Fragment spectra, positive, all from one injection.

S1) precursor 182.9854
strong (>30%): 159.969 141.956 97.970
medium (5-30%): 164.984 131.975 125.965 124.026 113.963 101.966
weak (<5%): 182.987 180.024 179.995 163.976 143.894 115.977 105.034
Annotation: Reads as inorganic or metal-containing ion. tR 14.9 min.

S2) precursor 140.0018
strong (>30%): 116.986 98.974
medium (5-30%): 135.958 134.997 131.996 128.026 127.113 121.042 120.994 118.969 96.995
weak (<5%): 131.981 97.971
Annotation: Reads as inorganic or metal-containing ion. A better scan would help confirm this. tR 14.8 min.

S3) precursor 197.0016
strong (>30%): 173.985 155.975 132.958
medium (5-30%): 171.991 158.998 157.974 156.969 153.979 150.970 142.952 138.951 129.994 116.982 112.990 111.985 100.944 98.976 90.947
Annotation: Reads as inorganic or metal-containing ion. tR 15.0 min.

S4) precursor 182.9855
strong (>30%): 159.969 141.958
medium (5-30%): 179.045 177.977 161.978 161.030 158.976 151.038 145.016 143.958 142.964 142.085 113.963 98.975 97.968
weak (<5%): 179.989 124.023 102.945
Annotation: Reads as inorganic or metal-containing ion. tR 14.8 min.

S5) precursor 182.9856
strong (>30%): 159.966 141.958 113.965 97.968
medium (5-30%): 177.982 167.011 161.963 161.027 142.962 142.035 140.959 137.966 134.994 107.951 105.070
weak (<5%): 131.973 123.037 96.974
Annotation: Reads as inorganic or metal-containing ion. tR 14.8 min.

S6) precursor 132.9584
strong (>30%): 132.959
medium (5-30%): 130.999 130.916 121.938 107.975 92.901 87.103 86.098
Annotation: Probably not a sample metabolite as such: iron adduct ion, FeC2H5O3+. A better scan would help confirm this. tR 14.8 min.

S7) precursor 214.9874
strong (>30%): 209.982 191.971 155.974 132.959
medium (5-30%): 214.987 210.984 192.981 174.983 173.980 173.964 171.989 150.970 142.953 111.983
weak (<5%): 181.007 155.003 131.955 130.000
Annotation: Reads as inorganic or metal-containing ion. tR 14.9 min.

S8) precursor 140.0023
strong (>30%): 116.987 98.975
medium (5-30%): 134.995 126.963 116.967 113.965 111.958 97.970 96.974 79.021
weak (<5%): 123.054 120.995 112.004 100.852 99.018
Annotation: Reads as inorganic or metal-containing ion. tR 14.8 min.

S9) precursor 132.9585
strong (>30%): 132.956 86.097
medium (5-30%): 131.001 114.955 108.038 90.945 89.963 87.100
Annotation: Probably not a sample metabolite as such: iron adduct ion, FeC2H5O3+. A better scan would help confirm this. tR 14.8 min.

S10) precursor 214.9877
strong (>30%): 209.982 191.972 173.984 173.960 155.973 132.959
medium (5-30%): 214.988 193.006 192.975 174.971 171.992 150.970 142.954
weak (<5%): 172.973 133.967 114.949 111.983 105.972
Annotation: Reads as inorganic or metal-containing ion. tR 14.9 min.

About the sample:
Acquired on: maXis
Sample: run type: pooled QC
Dataset: CalTech murine model autism study
Keywords: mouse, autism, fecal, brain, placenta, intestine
